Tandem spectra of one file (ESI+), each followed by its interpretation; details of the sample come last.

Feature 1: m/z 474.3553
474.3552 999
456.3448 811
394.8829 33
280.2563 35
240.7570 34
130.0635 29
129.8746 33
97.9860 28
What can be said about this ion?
Tentative composition C27H49NNaO4+. Retention time: 7.6 min.
Peaks:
  456.3448 C27H47NNaO3+
  474.3552 precursor

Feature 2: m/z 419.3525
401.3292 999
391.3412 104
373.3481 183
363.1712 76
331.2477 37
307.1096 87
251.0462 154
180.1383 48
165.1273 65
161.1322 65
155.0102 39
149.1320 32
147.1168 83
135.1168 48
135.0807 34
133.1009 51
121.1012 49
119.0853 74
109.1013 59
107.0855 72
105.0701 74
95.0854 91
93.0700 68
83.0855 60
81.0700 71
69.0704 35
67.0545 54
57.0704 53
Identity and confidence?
Tentative composition C27H47O3+. Retention time: 7.7 min.

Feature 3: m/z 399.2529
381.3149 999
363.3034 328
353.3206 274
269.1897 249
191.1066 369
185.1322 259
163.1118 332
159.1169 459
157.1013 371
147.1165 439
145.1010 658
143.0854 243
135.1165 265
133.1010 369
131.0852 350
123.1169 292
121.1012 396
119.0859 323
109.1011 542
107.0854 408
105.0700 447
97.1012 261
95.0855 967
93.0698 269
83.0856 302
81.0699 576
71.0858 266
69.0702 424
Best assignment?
Tentative composition C25H35O4+. Retention time: 7.8 min.
Peaks:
  69.0702 C5H9+
  71.0858 C5H11+
  81.0699 C6H9+
  83.0856 C6H11+
  93.0698 C7H9+
  95.0855 C7H11+
  97.1012 C7H13+
  105.0700 C8H9+
  107.0854 C8H11+
  109.1011 C8H13+
  119.0859 C9H11+
  121.1012 C9H13+
  123.1169 C9H15+
  131.0852 C10H11+
  133.1010 C10H13+
  135.1165 C10H15+
  143.0854 C11H11+
  145.1010 C11H13+
  147.1165 C11H15+
  157.1013 C12H13+
  159.1169 C12H15+
  163.1118 C11H15O+
  185.1322 C14H17+
  191.1066 C12H15O2+
  269.1897 C19H25O+
Structure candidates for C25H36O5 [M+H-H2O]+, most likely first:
  manoalide, CC(=CCCC1=CCC(C2=CC(=O)OC2O)OC1O)CCC1=C(C)CCCC1(C)C, p=10%
  none of these, p=90%

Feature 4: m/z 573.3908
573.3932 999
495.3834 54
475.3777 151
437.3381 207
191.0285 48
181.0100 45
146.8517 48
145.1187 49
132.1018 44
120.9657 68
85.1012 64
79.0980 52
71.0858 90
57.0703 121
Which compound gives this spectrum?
Small ions: 132.1018 C6H14NO2+, 85.1012 C6H13+, 71.0858 C5H11+, 57.0703 C4H9+. Formula: undetermined. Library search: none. Retention time: 7.8 min.

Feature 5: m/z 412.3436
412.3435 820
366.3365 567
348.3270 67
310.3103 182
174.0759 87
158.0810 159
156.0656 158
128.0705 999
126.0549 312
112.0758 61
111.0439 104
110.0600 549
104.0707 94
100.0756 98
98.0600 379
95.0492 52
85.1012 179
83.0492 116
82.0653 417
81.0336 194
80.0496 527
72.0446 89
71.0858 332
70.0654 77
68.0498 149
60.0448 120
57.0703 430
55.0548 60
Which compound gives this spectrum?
Formula candidates: C24H46NO4+ (score 0.89, explains 100%). Top candidate: [M+H]+ of C24H45NO4. If C24H46NO4+: fragments: 366.3365 C23H44NO2+, 348.3270 C23H42NO+, 310.3103 C20H40NO+, 174.0759 C7H12NO4+, 158.0810 C7H12NO3+, 156.0656 C7H10NO3+, 128.0705 C6H10NO2+, 126.0549 C6H8NO2+, 112.0758 C6H10NO+, 111.0439 C6H7O2+, 110.0600 C6H8NO+, 104.0707 C4H10NO2+, 100.0756 C5H10NO+, 98.0600 C5H8NO+, 95.0492 C6H7O+, 85.1012 C6H13+, 83.0492 C5H7O+, 82.0653 C5H8N+, 81.0336 C5H5O+, 80.0496 C5H6N+, 72.0446 C3H6NO+, 71.0858 C5H11+, 70.0654 C4H8N+, 68.0498 C4H6N+, 60.0448 C2H6NO+, 57.0703 C4H9+, 55.0548 C4H7+. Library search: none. Retention time: 7.9 min.

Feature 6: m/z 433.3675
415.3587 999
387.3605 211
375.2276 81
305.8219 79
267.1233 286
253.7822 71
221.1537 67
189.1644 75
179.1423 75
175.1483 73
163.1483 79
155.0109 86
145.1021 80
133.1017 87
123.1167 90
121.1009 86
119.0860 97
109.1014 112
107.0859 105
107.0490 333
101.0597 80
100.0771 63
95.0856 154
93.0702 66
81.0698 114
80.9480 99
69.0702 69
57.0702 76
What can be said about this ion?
The ion is C28H49O3+. Retention time: 7.9 min.

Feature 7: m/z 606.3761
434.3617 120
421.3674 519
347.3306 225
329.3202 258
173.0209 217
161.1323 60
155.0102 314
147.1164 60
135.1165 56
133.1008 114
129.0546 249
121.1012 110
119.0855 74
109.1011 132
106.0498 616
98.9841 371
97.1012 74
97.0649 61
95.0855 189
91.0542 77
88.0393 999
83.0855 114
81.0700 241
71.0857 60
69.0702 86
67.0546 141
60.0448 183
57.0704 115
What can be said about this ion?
A weak lead: LPS 24:2, C30H56NO9P, [M+H]+. Retention time: 8.0 min.
Peaks:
  57.0704 C4H9+
  60.0448 C2H6NO+
  67.0546 C5H7+
  69.0702 C5H9+
  71.0857 C5H11+
  81.0700 C6H9+
  83.0855 C6H11+
  88.0393 C3H6NO2+
  91.0542 C7H7+
  95.0855 C7H11+
  97.0649 C6H9O+
  97.1012 C7H13+
  98.9841 H4O4P+
  106.0498 C3H8NO3+
  109.1011 C8H13+
  119.0855 C9H11+
  121.1012 C9H13+
  129.0546 C6H9O3+
  133.1008 C10H13+
  135.1165 C10H15+
  147.1164 C11H15+
  155.0102 C3H8O5P+
  161.1323 C12H17+
  173.0209 C3H10O6P+
  329.3202 C24H41+
  347.3306 C24H43O+
  421.3674 C27H49O3+
  434.3617 C27H48NO3+

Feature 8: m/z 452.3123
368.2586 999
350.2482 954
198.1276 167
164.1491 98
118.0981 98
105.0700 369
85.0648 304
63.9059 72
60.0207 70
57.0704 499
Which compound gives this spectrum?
Small ions: 105.0700 C8H9+, 85.0648 C5H9O+, 57.0704 C4H9+. Formula: undetermined. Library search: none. Retention time: 8.1 min.

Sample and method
Source given for the study: environmental samples
Acquired on: Q Exactive
Method: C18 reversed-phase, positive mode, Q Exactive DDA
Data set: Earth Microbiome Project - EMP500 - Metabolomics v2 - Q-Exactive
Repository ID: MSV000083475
